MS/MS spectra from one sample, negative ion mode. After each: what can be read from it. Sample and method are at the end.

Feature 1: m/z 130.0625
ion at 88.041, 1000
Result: Likely formula C4H9N3O2 ([M-H]-, ion C4H8N3O2-). Confidence 0.99. Retention time: 0.7 min. Collision energy 40.
Ranked candidates for C4H9N3O2 [M-H]-: Creatine, CN(CC(=O)O)C(=N)N (27%); 2-carbamimidamidopropanoic acid, CC(NC(=N)N)C(=O)O (13%); not listed (60%)
Peak formulas, by exact mass: 88.041 C3H6NO2-

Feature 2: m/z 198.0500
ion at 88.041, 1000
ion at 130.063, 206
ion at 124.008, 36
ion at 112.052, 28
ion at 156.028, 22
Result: Likely formula C4H9N3O2 ([M-H+HCOONa]-, ion C5H9N3NaO4-). Another ion of the same compound would help confirm this. Confidence 0.82. Retention time: 0.7 min. Collision energy 40.
Peak formulas, by exact mass: 88.041 C3H6NO2-; 130.063 C4H8N3O2-

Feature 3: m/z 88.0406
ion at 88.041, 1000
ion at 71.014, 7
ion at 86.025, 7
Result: Likely formula C3H7NO2 ([M-H]-, ion C3H6NO2-). Confidence 0.95. Retention time: 0.7 min. Collision energy 40.
Ranked candidates for C3H7NO2 [M-H]-: Alanine, CC(N)C(=O)O (9%); Lactamide, CC(O)C(N)=O (8%); not listed (83%)
Peak formulas, by exact mass: 71.014 C3H3O2-; 88.041 C3H6NO2- (precursor)

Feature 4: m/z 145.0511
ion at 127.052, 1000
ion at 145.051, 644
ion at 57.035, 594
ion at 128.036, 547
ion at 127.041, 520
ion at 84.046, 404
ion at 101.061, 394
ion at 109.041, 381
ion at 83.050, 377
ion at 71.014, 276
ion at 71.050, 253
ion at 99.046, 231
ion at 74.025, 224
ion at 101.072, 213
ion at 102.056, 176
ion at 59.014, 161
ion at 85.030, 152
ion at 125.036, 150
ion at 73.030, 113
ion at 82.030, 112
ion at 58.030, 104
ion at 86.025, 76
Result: Ion formula probably C6H9O4-. The spectrum may be mixed. Retention time: 0.7 min. Collision energy 40.

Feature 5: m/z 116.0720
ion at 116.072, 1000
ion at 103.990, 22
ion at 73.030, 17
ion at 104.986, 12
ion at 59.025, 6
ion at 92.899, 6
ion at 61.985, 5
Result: Likely formula C5H11NO2 ([M-H]-, ion C5H10NO2-). Retention time: 0.7 min. Collision energy 40.

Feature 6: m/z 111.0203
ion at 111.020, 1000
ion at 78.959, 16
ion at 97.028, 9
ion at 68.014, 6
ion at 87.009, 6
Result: Likely formula C4H4N2O2 ([M-H]-, ion C4H3N2O2-). Retention time: 0.7 min. Collision energy 40.

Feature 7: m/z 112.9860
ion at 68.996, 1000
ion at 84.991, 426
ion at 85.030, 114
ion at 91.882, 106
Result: Likely Trifluoroacetic acid, O=C(O)C(F)(F)F (C2HF3O2, [M-H]-). Confidence 0.80. Retention time: 0.7 min. Collision energy 40.
Ranked candidates for C2HF3O2 [M-H]-: Trifluoroacetic acid, O=C(O)C(F)(F)F (80%); not listed (20%)
Peak formulas, by exact mass: 68.996 CF3-; 84.991 CF3O-

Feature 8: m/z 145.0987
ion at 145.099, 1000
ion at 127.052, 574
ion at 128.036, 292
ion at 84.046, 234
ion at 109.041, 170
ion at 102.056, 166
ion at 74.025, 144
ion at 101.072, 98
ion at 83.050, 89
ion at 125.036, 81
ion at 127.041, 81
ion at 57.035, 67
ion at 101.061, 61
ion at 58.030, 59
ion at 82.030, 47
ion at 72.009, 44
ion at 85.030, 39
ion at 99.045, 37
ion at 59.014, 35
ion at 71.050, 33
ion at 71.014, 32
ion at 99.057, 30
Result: Likely formula C6H14N2O2 ([M-H]-, ion C6H13N2O2-). The spectrum may be mixed. Retention time: 0.8 min. Collision energy 40.

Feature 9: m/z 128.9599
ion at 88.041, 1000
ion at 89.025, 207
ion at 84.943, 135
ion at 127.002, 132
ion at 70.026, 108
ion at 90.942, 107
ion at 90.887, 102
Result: Not annotated. Retention time: 0.8 min. Collision energy 40.

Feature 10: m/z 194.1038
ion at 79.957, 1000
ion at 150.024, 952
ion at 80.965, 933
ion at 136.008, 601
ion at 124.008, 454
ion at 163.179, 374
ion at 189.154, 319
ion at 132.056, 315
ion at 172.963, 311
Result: Ion formula probably C7H16NO5-. Much of the strong signal is not assigned to this ion. Retention time: 0.9 min. Collision energy 40.

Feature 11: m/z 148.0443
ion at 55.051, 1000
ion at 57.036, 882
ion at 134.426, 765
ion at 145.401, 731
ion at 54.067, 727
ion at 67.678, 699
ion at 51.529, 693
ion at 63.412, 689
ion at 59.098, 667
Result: Composition C5H10NO2S-; not identified further. This scan alone may not settle the call. Much of the strong signal is not assigned to this ion. Retention time: 0.9 min. Collision energy 40.

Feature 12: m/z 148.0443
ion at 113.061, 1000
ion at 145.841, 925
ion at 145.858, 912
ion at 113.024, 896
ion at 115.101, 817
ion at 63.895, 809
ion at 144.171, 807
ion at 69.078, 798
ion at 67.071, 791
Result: Ion formula probably C5H10NO2S-. Much of the strong signal is not assigned to this ion. Retention time: 1.0 min. Collision energy 40.

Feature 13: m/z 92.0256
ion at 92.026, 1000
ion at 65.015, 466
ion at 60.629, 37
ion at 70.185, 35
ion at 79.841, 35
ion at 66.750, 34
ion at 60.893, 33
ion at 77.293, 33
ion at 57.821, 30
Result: Composition C4H2N3-; not identified further. May be an in-source fragment. Confidence 0.96. Retention time: 1.1 min. Collision energy 40.
Peak formulas, by exact mass: 65.015 C3HN2-; 92.026 C4H2N3- (precursor)

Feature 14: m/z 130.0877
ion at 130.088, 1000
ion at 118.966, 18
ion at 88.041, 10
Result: Composition C6H12NO2-; not identified further. Retention time: 1.1 min. Collision energy 40.

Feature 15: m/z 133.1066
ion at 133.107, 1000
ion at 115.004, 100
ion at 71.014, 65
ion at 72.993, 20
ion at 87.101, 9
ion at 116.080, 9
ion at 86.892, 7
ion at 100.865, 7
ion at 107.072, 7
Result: Not annotated. Retention time: 1.2 min. Collision energy 40.

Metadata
Source: Homo sapiens
MS platform: Thermo Q Exactive HF-X Orbitrap
Treatment: beta-glucan plus physiologic carbon sources
Material: monocytes (cultured cells)
Method: reversed phase C18, negative mode
Run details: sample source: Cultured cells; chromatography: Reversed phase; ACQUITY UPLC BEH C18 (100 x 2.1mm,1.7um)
Study: Lactate activates trained immunity by fueling the tricarboxylic acid cycle and regulating histone lactylation
